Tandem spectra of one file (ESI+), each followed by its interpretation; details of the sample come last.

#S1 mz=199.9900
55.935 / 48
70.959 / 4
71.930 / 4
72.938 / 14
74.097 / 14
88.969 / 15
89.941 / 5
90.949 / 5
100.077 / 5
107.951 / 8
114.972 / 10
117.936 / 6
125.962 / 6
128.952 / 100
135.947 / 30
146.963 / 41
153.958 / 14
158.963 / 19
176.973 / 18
Likely inorganic or metal-containing ion. (p = 0.80). tR 234 s.

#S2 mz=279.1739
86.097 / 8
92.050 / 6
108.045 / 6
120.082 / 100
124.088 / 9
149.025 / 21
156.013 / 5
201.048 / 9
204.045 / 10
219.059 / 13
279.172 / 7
Ion C15H23N2O3+, likely [M+H]+ of C15H22N2O3; structure open. This scan alone may not settle the call. (p = 0.78). tR 236 s.
Possible structures for C15H22N2O3 [M+H]+ (probability): H-Ile-Phe, CCC(C)C(N)C(=O)NC(Cc1ccccc1)C(=O)O (12%); H-Leu-Phe-OH, CC(C)CC(N)C(=O)NC(Cc1ccccc1)C(=O)O (4%); other (84%)
Assigned peaks: m/z 86.097 C5H12N+ (C10H11NO3 lost); m/z 92.050 C6H6N+ (C9H17NO3 lost); m/z 108.045 C6H6NO+ (C9H17NO2 lost); m/z 120.082 C8H10N+ (C7H13NO3 lost); m/z 149.025 C8H5O3+ (C7H18N2 lost); m/z 279.172 C15H23N2O3+ (precursor)

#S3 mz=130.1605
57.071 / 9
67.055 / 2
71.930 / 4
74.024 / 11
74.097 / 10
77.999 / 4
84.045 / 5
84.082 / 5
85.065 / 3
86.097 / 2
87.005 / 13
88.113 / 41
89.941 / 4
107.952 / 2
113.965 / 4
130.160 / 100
Best ion formula, uncertain: C8H20N+. This scan alone may not settle the call. (p = 0.71). tR 234 s.
Assigned peaks: m/z 57.071 C4H9+ (C4H11N lost); m/z 74.097 C4H12N+ (C4H8 lost); m/z 86.097 C5H12N+ (C3H8 lost); m/z 88.113 C5H14N+ (C3H6 lost); m/z 130.160 C8H20N+ (precursor)

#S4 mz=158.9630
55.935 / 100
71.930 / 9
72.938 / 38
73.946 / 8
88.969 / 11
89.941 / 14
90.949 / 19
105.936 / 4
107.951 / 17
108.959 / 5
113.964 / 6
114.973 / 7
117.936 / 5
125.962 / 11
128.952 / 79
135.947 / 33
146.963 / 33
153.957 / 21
Likely inorganic or metal-containing ion. (p = 0.80). tR 230 s.

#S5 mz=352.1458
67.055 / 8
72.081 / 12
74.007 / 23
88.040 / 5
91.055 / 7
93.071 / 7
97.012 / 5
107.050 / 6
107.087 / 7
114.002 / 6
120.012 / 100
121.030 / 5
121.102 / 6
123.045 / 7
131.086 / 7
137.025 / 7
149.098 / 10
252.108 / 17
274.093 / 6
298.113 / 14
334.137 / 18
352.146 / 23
Best ion formula, uncertain: C14H26NO7S+. This scan alone may not settle the call. (p = 0.52). tR 233 s.
Assigned peaks: m/z 67.055 C5H7+; m/z 72.081 C4H10N+; m/z 74.007 C2H4NS+; m/z 88.040 C3H6NO2+; m/z 91.055 C7H7+; m/z 93.071 C7H9+; m/z 107.050 C7H7O+; m/z 107.087 C8H11+; m/z 114.002 C4H4NOS+; m/z 120.012 C3H6NO2S+; m/z 121.030 C7H5O2+; m/z 121.102 C9H13+; m/z 123.045 C7H7O2+; m/z 131.086 C10H11+; m/z 137.025 C7H5O3+; m/z 149.098 C10H13O+; m/z 298.113 C14H20NO4S+ (3 H2O lost); m/z 352.146 C14H26NO7S+ (precursor)

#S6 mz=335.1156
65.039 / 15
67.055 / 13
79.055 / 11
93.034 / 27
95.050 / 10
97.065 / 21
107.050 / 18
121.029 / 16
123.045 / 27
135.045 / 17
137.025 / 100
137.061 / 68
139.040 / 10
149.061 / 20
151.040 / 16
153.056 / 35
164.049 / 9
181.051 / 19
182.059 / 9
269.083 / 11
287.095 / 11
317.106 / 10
Ion C17H19O7+, likely [M+H]+ of C17H18O7; structure open. (p = 0.82). tR 232 s.
Possible structures for C17H18O7 [M+H]+ (probability): COc1cc(CO)ccc1OC(CO)C(=O)c1ccc(O)c(O)c1 (in silico) (19%); other (81%)
Assigned peaks: m/z 65.039 C5H5+; m/z 67.055 C5H7+; m/z 79.055 C6H7+; m/z 93.034 C6H5O+; m/z 95.050 C6H7O+; m/z 97.065 C6H9O+; m/z 107.050 C7H7O+; m/z 121.029 C7H5O2+; m/z 123.045 C7H7O2+; m/z 135.045 C8H7O2+; m/z 137.025 C7H5O3+ (C10H14O4 lost); m/z 137.061 C8H9O2+ (C9H10O5 lost); m/z 139.040 C7H7O3+ (C10H12O4 lost); m/z 149.061 C9H9O2+ (C8H10O5 lost); m/z 151.040 C8H7O3+ (C9H12O4 lost); m/z 153.056 C8H9O3+ (C9H10O4 lost); m/z 181.051 C9H9O4+ (C8H10O3 lost); m/z 269.083 C16H13O4+ (CH6O3 lost); m/z 287.095 C16H15O5+ (CH4O2 lost); m/z 317.106 C17H17O6+ (H2O lost)

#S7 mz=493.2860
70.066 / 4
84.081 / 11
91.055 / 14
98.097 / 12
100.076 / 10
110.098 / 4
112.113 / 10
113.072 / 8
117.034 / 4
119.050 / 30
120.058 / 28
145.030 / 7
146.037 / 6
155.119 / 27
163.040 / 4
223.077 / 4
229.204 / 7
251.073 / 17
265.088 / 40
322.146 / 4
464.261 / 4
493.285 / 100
Ion C28H37N4O4+, likely [M+H]+ of C28H36N4O4; structure open. (p = 0.77). tR 238 s.
Possible structures for C28H36N4O4 [M+H]+ (probability): O=C1C2c3cc(ccc3OC2c2ccc(O)cc2)C2CC(O)=NCCCN1CCCCNCCCN2 (24%); O=C1CC2NCCCNCCCCN(CCCN1)C(=O)C=Cc1ccc(O)c(c1)Oc1ccc2cc1 (20%); O=C1CC2NCCCNCCCCN(CCCN1)C(=O)C1c3c(cccc32)OC1c1ccc(O)cc1 (6%); O=C1CC2NCCCCNCCCN(CCCN1)C(=O)C1c3cc2ccc3OC1c1ccc(O)cc1 (3%); other (47%)
Assigned peaks: m/z 70.066 C4H8N+; m/z 84.081 C5H10N+; m/z 91.055 C7H7+; m/z 98.097 C6H12N+; m/z 100.076 C5H10NO+; m/z 110.098 C7H12N+; m/z 112.113 C7H14N+; m/z 113.072 C5H9N2O+; m/z 117.034 C8H5O+; m/z 119.050 C8H7O+; m/z 145.030 C9H5O2+; m/z 155.119 C8H15N2O+; m/z 163.040 C9H7O3+; m/z 223.077 C15H11O2+; m/z 229.204 C11H25N4O+; m/z 265.088 C17H13O3+; m/z 322.146 C20H20NO3+ (C8H17N3O lost); m/z 493.285 C28H37N4O4+ (precursor)

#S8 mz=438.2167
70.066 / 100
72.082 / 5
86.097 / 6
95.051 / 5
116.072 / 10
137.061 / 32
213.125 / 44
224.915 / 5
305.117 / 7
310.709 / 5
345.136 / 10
Best ion formula, uncertain: C21H29N5NaO4+. Another ion of the same compound would help confirm this. (p = 0.65). tR 233 s.
Assigned peaks: m/z 70.066 C4H8N+; m/z 72.082 C4H10N+; m/z 86.097 C5H12N+; m/z 95.051 C6H7O+; m/z 116.072 C5H10NO2+; m/z 137.061 C8H9O2+

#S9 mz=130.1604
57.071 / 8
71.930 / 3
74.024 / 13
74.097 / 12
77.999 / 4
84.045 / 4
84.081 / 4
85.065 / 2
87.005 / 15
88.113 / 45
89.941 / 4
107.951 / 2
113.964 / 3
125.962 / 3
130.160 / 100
Best ion formula, uncertain: C8H20N+. This scan alone may not settle the call. (p = 0.72). tR 238 s.
Assigned peaks: m/z 57.071 C4H9+ (C4H11N lost); m/z 74.097 C4H12N+ (C4H8 lost); m/z 88.113 C5H14N+ (C3H6 lost); m/z 130.160 C8H20N+ (precursor)

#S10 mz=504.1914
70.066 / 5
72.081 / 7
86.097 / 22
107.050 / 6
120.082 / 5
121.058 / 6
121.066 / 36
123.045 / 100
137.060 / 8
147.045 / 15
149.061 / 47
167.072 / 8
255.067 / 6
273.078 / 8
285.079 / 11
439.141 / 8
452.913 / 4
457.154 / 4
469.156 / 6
Best ion formula, uncertain: C25H30NO10+. This scan alone may not settle the call. (p = 0.83). tR 235 s.
Assigned peaks: m/z 107.050 C7H7O+; m/z 121.066 C8H9O+; m/z 123.045 C7H7O2+; m/z 137.060 C8H9O2+; m/z 147.045 C9H7O2+; m/z 149.061 C9H9O2+; m/z 167.072 C9H11O3+; m/z 255.067 C15H11O4+; m/z 273.078 C15H13O5+; m/z 439.141 C24H23O8+ (CH7NO2 lost); m/z 457.154 C24H25O9+ (CH5NO lost); m/z 469.156 C25H25O9+ (H2O + NH3 lost)

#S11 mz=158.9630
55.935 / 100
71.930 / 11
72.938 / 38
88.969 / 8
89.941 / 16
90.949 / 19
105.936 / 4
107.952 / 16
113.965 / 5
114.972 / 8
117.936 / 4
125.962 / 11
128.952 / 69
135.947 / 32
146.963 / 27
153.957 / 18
Likely inorganic or metal-containing ion. (p = 0.80). tR 234 s.

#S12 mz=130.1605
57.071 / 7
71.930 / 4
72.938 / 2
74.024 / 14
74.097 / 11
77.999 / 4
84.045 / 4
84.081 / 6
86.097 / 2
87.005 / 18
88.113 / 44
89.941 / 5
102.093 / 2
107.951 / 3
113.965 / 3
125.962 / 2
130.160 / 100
Best ion formula, uncertain: C8H20N+. This scan alone may not settle the call. (p = 0.84). tR 231 s.
Assigned peaks: m/z 57.071 C4H9+ (C4H11N lost); m/z 74.097 C4H12N+ (C4H8 lost); m/z 86.097 C5H12N+ (C3H8 lost); m/z 88.113 C5H14N+ (C3H6 lost); m/z 130.160 C8H20N+ (precursor)

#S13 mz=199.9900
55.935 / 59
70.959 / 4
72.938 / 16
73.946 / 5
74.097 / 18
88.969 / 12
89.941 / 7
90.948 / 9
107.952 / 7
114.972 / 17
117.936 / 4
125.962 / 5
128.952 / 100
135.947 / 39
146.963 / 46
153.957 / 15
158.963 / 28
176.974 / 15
Likely inorganic or metal-containing ion. (p = 0.80). tR 238 s.

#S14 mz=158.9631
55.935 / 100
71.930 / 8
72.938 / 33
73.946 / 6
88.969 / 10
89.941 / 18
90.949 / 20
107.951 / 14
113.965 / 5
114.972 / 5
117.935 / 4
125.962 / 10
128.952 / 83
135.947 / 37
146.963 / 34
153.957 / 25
Likely inorganic or metal-containing ion. (p = 0.80). tR 238 s.

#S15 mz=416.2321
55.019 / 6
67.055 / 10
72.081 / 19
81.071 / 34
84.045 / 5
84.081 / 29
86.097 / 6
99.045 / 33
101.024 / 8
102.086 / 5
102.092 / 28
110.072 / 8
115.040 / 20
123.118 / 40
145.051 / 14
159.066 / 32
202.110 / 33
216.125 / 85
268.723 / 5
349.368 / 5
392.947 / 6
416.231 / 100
Ion C20H34NO8+, likely [M+H]+ of C20H33NO8; structure open. This scan alone may not settle the call. (p = 0.86). tR 235 s.
Assigned peaks: m/z 55.019 C3H3O+; m/z 67.055 C5H7+; m/z 72.081 C4H10N+; m/z 81.071 C6H9+; m/z 84.045 C4H6NO+; m/z 84.081 C5H10N+; m/z 86.097 C5H12N+; m/z 99.045 C5H7O2+; m/z 101.024 C4H5O3+; m/z 102.092 C5H12NO+; m/z 115.040 C5H7O3+; m/z 123.118 C9H15+; m/z 145.051 C6H9O4+; m/z 159.066 C7H11O4+; m/z 202.110 C9H16NO4+; m/z 216.125 C10H18NO4+; m/z 416.231 C20H34NO8+ (precursor)

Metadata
Organism or sample type: Mus musculus
Instrument: Q Exactive
Study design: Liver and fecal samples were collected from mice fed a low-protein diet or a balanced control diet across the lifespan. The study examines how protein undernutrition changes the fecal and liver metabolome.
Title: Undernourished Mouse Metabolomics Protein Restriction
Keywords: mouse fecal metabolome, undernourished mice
